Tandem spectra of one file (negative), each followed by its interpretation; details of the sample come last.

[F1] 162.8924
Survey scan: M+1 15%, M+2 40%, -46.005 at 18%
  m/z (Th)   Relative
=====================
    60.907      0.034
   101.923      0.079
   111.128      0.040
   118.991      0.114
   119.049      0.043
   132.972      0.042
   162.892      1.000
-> Likely inorganic or metal-containing ion. A better scan would help confirm this. Estimated probability 0.78. tR 24.0 min. Collision energy 21.5.

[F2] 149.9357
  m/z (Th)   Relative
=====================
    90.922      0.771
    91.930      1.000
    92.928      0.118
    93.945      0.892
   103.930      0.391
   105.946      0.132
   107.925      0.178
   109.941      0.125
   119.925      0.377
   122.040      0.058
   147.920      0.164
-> Likely inorganic or metal-containing ion. Estimated probability 0.80. tR 24.0 min. Collision energy 21.5.

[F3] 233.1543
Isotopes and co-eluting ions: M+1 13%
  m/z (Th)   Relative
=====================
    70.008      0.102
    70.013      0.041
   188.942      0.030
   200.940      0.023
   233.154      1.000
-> Likely inorganic or metal-containing ion. A better scan would help confirm this. Estimated probability 0.78. tR 24.0 min. Collision energy 21.5.

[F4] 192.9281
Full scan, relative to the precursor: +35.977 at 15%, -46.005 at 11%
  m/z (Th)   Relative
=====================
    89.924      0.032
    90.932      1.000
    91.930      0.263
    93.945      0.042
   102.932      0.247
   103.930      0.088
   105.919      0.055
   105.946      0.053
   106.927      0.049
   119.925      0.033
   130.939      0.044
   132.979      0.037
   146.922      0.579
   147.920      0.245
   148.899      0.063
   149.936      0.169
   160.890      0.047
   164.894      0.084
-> Likely inorganic or metal-containing ion. Estimated probability 0.80. tR 24.1 min. Collision energy 21.5.

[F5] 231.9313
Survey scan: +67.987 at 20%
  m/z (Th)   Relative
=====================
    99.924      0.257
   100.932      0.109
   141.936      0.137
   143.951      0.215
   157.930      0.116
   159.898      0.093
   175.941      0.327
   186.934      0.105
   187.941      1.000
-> Likely inorganic or metal-containing ion. Estimated probability 0.80. tR 24.1 min. Collision energy 21.5.

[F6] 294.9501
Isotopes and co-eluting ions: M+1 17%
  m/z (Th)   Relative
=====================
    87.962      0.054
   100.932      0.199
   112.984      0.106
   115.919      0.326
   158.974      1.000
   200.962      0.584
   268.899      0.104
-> Likely inorganic or metal-containing ion. Estimated probability 0.80. tR 24.1 min. Collision energy 21.5.

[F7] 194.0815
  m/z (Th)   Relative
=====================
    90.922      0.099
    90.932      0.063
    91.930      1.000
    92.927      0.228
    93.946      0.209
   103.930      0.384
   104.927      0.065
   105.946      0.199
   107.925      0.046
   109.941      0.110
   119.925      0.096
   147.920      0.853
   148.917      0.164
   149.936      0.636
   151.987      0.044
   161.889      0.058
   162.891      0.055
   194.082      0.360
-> Likely inorganic or metal-containing ion. Estimated probability 0.80. The spectrum may be mixed. tR 24.1 min. Collision energy 21.5.

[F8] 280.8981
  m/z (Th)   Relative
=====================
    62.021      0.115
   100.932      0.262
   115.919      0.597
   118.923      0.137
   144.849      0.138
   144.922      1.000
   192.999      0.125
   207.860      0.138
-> Likely inorganic or metal-containing ion. Estimated probability 0.80. tR 24.2 min. Collision energy 21.5.

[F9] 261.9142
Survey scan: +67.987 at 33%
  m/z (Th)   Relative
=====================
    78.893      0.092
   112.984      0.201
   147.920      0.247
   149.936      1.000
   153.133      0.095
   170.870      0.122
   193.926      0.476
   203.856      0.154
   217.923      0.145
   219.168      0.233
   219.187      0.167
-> Likely inorganic or metal-containing ion. Estimated probability 0.80. tR 24.2 min. Collision energy 21.5.

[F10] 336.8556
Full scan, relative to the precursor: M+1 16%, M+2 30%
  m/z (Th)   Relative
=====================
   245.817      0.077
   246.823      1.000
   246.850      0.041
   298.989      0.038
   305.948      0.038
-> Likely inorganic or metal-containing ion. A better scan would help confirm this. Estimated probability 0.78. tR 24.2 min. Collision energy 21.5.

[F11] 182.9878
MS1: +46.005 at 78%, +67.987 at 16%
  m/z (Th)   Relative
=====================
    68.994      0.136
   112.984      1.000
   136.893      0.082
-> Likely inorganic or metal-containing ion. Estimated probability 0.80. tR 24.2 min. Collision energy 21.5.

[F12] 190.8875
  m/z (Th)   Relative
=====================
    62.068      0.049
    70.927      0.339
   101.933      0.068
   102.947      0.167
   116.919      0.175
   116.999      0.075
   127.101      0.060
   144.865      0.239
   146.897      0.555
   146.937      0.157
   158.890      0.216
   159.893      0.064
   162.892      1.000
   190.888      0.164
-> Likely inorganic or metal-containing ion. Estimated probability 0.80. The spectrum may be mixed. tR 24.2 min. Collision energy 21.5.

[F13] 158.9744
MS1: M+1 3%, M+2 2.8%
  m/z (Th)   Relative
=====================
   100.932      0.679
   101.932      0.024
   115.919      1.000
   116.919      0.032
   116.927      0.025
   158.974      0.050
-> Likely inorganic or metal-containing ion. Estimated probability 0.80. tR 24.2 min. Collision energy 21.5.

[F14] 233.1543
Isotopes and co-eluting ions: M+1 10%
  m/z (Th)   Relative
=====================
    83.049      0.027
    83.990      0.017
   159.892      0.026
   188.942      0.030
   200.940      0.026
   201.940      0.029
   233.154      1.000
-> Likely inorganic or metal-containing ion. Estimated probability 0.80. tR 24.2 min. Collision energy 21.5.

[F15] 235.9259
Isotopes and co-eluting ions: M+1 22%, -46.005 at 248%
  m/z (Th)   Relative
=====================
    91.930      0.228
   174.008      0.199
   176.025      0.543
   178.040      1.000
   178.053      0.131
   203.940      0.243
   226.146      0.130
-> Likely inorganic or metal-containing ion. A better scan would help confirm this. Estimated probability 0.78. tR 24.2 min. Collision energy 21.5.

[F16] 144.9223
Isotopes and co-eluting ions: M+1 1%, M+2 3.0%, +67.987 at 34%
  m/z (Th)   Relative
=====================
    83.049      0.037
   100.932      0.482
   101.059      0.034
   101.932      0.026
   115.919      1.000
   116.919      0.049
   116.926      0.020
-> Likely inorganic or metal-containing ion. Estimated probability 0.80. tR 24.2 min. Collision energy 21.5.

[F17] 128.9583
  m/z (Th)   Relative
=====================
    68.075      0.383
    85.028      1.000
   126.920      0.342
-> Likely inorganic or metal-containing ion. A better scan would help confirm this. Estimated probability 0.78. The spectrum may be mixed. tR 24.2 min. Collision energy 21.5.

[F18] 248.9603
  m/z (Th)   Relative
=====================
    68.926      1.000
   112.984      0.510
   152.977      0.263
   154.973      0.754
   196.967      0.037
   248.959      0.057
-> Likely inorganic or metal-containing ion. Estimated probability 0.80. tR 24.2 min. Collision energy 21.5.

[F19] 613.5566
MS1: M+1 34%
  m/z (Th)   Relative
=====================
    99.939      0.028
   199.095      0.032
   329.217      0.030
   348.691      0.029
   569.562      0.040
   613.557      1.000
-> Likely inorganic or metal-containing ion. Estimated probability 0.65. tR 24.2 min. Collision energy 21.5.

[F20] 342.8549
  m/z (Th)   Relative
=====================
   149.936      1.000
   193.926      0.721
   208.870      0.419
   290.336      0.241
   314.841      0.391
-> Likely inorganic or metal-containing ion. Estimated probability 0.65. tR 24.2 min. Collision energy 21.5.

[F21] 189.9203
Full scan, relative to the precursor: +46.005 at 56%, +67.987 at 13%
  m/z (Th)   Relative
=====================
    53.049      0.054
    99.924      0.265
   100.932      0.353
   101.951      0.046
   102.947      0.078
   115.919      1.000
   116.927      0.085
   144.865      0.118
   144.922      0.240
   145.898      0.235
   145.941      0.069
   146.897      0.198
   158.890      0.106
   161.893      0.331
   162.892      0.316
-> Likely inorganic or metal-containing ion. Estimated probability 0.80. tR 24.2 min. Collision energy 21.5.

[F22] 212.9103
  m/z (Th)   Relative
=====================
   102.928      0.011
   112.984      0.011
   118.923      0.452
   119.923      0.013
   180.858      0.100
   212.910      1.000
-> Likely inorganic or metal-containing ion. Estimated probability 0.80. tR 24.3 min. Collision energy 21.5.

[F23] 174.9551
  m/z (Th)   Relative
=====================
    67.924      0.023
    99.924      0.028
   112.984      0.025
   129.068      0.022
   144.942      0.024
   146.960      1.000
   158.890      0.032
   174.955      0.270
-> Best ion formula, uncertain: C4ClN2O4-. Estimated probability 0.63. tR 24.3 min. Collision energy 21.5.
Peaks:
146.960 = C3ClN2O3- loss of CO
174.955 = C4ClN2O4- (precursor)
Ranked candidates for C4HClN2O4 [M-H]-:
1-chloro-1,3-diazinane-2,4,5,6-tetrone, O=C1NC(=O)N(Cl)C(=O)C1=O: 0.13
O=C1NC(=O)C(=O)N(Cl)C1=O (in silico): 0.09
none of these: 0.78

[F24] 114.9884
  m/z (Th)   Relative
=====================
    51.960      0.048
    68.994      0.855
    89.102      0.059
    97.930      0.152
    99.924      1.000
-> Likely inorganic or metal-containing ion. A better scan would help confirm this. Estimated probability 0.78. The spectrum may be mixed. tR 24.3 min. Collision energy 21.5.

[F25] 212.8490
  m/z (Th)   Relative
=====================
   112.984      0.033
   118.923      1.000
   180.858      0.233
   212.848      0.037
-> Likely inorganic or metal-containing ion. Estimated probability 0.80. The spectrum may be mixed. tR 24.3 min. Collision energy 21.5.

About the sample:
Organism: Solanum lycopersicum
Mass spectrometer: Thermo Q Exactive Plus Orbitrap
Sample metadata: extract: isopropanol/chloroform/methanol lipid extraction; strain: Moneymaker; method: C30 reversed phase, negative mode; treatment: hypoxia (48 h waterlogging); material: roots
Study: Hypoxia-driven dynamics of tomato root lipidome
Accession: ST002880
